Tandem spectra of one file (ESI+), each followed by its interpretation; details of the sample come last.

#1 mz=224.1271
strong (>30%): 165.054 [C9H9O3+ loss of C3H9N] 178.085 [C10H12NO2+ loss of C2H6O] 206.081 206.117 [C12H16NO2+ loss of H2O] 224.127 [C12H18NO3+ precursor]
medium (5-30%): 81.033 [C5H5O+] 114.066 119.049 [C8H7O+] 123.044 [C7H7O2+] 132.081 [C9H10N+ loss of C3H8O3] 136.086 146.060 [C9H8NO+ loss of C3H10O2] 147.044 [C9H7O2+ loss of C3H11NO] 160.075 [C10H10NO+ loss of C2H8O2] 160.112 [C11H14N+ loss of CH2O2 + H2O] 165.066 178.072 188.070 188.107 [C12H14NO+ loss of 2 H2O] 192.089 196.016 206.153
weak (<5%): 95.049 [C6H7O+] 122.060 [C7H8NO+] 136.075 [C8H10NO+ loss of C4H8O2] 162.091 [C10H12NO+ loss of C2H6O2] 164.106 [C10H14NO+ loss of C2H4O2] 178.122 [C11H16NO+ loss of CH2O2]
-> Best ion formula, uncertain: C12H18NO3+. Observed at 0.5 min.

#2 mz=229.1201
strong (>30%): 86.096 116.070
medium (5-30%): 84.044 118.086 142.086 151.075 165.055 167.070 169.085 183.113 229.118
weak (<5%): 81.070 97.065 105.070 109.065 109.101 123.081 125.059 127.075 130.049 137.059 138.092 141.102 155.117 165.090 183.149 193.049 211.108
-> Small ions: 142.086 C7H12NO2+, 116.070 C5H10NO2+, 86.096 C5H12N+, 84.044 C4H6NO+. Often a marker: 86.096 (leucine or isoleucine immonium), 84.044 (glutamate or glutamine fragment); isomers are possible. Observed at 0.8 min.

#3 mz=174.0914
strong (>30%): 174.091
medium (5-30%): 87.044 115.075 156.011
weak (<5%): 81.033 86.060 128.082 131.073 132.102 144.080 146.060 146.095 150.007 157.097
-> Best ion formula, uncertain: C11H12NO+. This spectrum alone may not be enough to confirm it. Observed at 0.7 min.

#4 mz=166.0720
strong (>30%): 166.072 [C6H8N5O+ precursor]
weak (<5%): 123.067 [C5H7N4+ loss of HNCO] 124.050 [C5H6N3O+ loss of CH2N2] 138.055 142.061 148.039 148.075 149.046 [C6H5N4O+ loss of NH3]
-> [M+H]+ of C6H7N5O; best candidate, uncertain: 7-MeG, Cn1cnc2nc(N)nc(O)c21. A better scan would help confirm this. Observed at 0.4 min.
Structure candidates for C6H7N5O [M+H]+, most likely first: 7-MeG, Cn1cnc2nc(N)nc(O)c21: 0.53 | 9-Methylguanine, Cn1cnc2c(O)nc(N)nc21: 0.08 | 1-Methylguanine, Cn1c(N)nc2nc[nH]c2c1=O: 0.03 | something else: 0.36

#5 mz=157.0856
strong (>30%): 97.065 [C6H9O+ loss of C2H4O2] 111.080 [C7H11O+ loss of CH2O2] 139.075 [C8H11O2+ loss of H2O]
medium (5-30%): 93.070 [C7H9+ loss of CH2O2 + H2O] 111.008 111.044 [C6H7O2+ loss of C2H6O] 111.055 129.018 133.049 139.002 157.086 [C8H13O3+ precursor]
weak (<5%): 83.049 83.086 87.044 95.049 97.028 105.018
-> The ion is C8H13O3+. A better scan would help confirm this. Observed at 0.8 min.

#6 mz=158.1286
strong (>30%): 112.076 [C6H10NO+ loss of CH6N2] 112.087 [C5H10N3+ loss of C2H6O]
medium (5-30%): 84.044 [C4H6NO+ loss of C3H10N2] 84.081 [C5H10N+ loss of C2H6N2O] 97.065 [C6H9O+ loss of CH7N3] 98.060 [C5H8NO+ loss of C2H8N2] 98.068 99.080 [C6H11O+ loss of CH5N3] 106.992 112.021 113.029 125.002 130.065 140.070 140.107 158.129 [C7H16N3O+ precursor]
weak (<5%): 88.039 97.008 116.071 128.071 140.016 140.079
-> C7H16N3O+; most likely C7H15N3O as [M+H]+. No structure assigned. Observed at 0.7 min.

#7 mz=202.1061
strong (>30%): 124.076 [C7H10NO+ loss of C2H6O3] 142.086 [C7H12NO2+ loss of C2H4O2] 156.138 184.097 [C9H14NO3+ loss of H2O] 202.107 [C9H16NO4+ precursor]
medium (5-30%): 85.065 [C5H9O+] 86.096 [C5H12N+] 90.055 [C3H8NO2+] 95.049 [C6H7O+] 98.024 [C4H4NO2+] 100.039 [C4H6NO2+] 116.034 [C4H6NO3+ loss of C5H10O] 156.102 [C8H14NO2+ loss of CH2O2] 159.066 160.096 [C7H14NO3+ loss of C2H2O] 166.087 [C9H12NO2+ loss of 2 H2O] 174.055
weak (<5%): 96.081 [C6H10N+] 100.075 [C5H10NO+] 103.075 [C5H11O2+ loss of C4H5NO2] 112.075 [C6H10NO+ loss of C3H6O3] 113.060 [C6H9O2+ loss of C3H7NO2] 114.066 116.070 [C5H10NO2+ loss of C4H6O2] 138.091 [C8H12NO+ loss of CH2O2 + H2O] 156.047 174.112 [C8H16NO3+ loss of CO] 184.133
-> Tentatively pantothenic acid, CC(C)(CO)C(O)C(=O)NCCC(=O)O or a related isomer (C9H17NO5, [M+H-H2O]+). Observed at 0.6 min.
Structure candidates for C9H17NO5 [M+H-H2O]+, most likely first: pantothenic acid, CC(C)(CO)C(O)C(=O)NCCC(=O)O: 0.21 | something else: 0.79

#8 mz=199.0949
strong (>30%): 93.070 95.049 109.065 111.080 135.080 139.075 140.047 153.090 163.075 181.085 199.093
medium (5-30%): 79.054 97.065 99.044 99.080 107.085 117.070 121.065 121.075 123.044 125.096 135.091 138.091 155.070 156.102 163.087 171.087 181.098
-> Neutral losses: H2O to 181.085, 2 H2O to 163.075, CH2O2 to 153.090. Small ions: 171.087 C6H11N4O2+, 155.070 C8H11O3+, 138.091 C8H12NO+, 121.075 C7H9N2+, 121.065 C8H9O+, 111.080 C7H11O+, 109.065 C7H9O+, 107.085 C8H11+, 99.080 C6H11O+, 99.044 C5H7O2+, 95.049 C6H7O+, 93.070 C7H9+, 79.054 C6H7+. Observed at 0.7 min.

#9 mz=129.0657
strong (>30%): 83.060 [C4H7N2+ loss of CH2O2] 119.030 129.066 [C5H9N2O2+ precursor]
weak (<5%): 84.081 101.019
-> C5H9N2O2+; most likely C5H8N2O2 as [M+H]+. No structure assigned. Observed at 0.3 min.
Structure candidates for C5H8N2O2 [M+H]+, most likely first: 1,4,5,6-tetrahydropyridazine-6-carboxylic acid, O=C(O)C1CCC=NN1: 0.12 | 1,2,5,6-tetrahydropyrimidine-6-carboxylic acid, O=C(O)C1CC=NCN1: 0.09 | 2-Amino-4-cyanobutanoic acid, N#CCCC(N)C(=O)O: 0.07 | 3-methyl-4,5-dihydro-1H-pyrazole-5-carboxylic acid, CC1=NNC(C(=O)O)C1: 0.04 | something else: 0.68

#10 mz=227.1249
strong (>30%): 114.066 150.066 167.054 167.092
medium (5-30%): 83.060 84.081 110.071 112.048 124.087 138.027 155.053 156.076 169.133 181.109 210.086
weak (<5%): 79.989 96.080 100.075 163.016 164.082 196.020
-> Likely siloxane background ion. A better scan would help confirm this. Observed at 0.3 min.

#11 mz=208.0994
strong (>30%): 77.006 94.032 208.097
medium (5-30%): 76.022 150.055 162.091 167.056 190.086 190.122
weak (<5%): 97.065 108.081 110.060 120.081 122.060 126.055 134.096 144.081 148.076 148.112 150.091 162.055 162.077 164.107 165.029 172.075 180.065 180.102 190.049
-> Tentative formulas, best first: C8H18NO3S+ 0.55. The first would be C8H17NO3S as [M+H]+. Assuming C8H18NO3S+: assigned ions: 122.060 C7H8NO+, 94.032 C2H8NOS+, 77.006 C2H5OS+, 76.022 C2H6NS+. Observed at 0.5 min.

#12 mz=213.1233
strong (>30%): 135.091 170.080 177.102 [C10H13N2O+ loss of 2 H2O] 185.103 195.113 [C10H15N2O2+ loss of H2O] 213.123 [C10H17N2O3+ precursor]
medium (5-30%): 123.091 [C7H11N2+ loss of C3H6O3] 147.091 [C9H11N2+ loss of CH6O3] 149.107 [C9H13N2+ loss of CH2O2 + H2O] 151.086 [C8H11N2O+ loss of C2H6O2] 165.102 [C9H13N2O+ loss of CH4O2]
weak (<5%): 80.049 122.083 125.059 139.086 153.091 159.091 [C10H11N2+ loss of 3 H2O] 167.070 169.072
-> C10H17N2O3+; most likely C10H16N2O3 as [M+H]+. No structure assigned. Observed at 0.6 min.

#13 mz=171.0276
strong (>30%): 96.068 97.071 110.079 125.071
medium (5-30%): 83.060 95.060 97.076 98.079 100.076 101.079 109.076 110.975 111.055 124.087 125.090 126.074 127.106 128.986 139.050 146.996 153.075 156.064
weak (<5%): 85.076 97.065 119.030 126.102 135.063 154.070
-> The ion is C6H4N4NaO+. Another ion of the same compound would help confirm this. Observed at 0.4 min.

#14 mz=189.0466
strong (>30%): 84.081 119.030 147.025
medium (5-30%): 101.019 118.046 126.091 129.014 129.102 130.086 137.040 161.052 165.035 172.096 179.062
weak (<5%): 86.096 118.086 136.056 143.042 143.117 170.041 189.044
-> Neutral losses: CO to 161.052. Observed at 0.4 min.

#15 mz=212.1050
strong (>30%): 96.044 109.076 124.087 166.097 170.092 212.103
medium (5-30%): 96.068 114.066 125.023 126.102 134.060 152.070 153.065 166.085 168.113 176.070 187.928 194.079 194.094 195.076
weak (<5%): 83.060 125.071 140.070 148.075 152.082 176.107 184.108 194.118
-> Unknown. Observed at 0.4 min.

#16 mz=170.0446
strong (>30%): 95.013 [C5H3O2+ loss of C2H5NO2] 124.039 [C6H6NO2+ loss of CH2O2]
medium (5-30%): 96.068 109.076
weak (<5%): 110.060 124.076 124.086 126.102 152.034 [C7H6NO3+ loss of H2O] 152.070
-> [M+H]+ of C7H7NO4; best candidate, uncertain: N-(2-furoyl)glycine, O=C(O)CNC(=O)c1ccco1. A better scan would help confirm this. Observed at 0.7 min.
Structure candidates for C7H7NO4 [M+H]+, most likely first: N-(2-furoyl)glycine, O=C(O)CNC(=O)c1ccco1: 0.54 | something else: 0.46

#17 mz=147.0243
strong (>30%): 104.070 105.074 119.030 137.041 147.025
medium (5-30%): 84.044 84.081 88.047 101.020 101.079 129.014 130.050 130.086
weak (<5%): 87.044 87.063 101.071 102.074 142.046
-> Neutral losses: CO to 119.030, CH2O2 to 101.020. Observed at 0.4 min.

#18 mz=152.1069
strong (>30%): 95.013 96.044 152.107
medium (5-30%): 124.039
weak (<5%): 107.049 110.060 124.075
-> C9H14NO+; most likely C9H13NO as [M+H]+. No structure assigned. Observed at 0.7 min.

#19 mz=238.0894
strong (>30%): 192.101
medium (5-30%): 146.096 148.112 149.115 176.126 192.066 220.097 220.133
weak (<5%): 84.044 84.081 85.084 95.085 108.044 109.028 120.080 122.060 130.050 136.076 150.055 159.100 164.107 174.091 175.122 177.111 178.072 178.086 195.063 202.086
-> Small ions: 148.112 C10H14N+, 146.096 C10H12N+. Observed at 0.7 min.

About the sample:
Species named by the depositors: Homo sapiens
Acquired on: Q Exactive
Setting: house
Material: surface swab
Extract: ethanol
Data set: Homechem LCMS data
Accession: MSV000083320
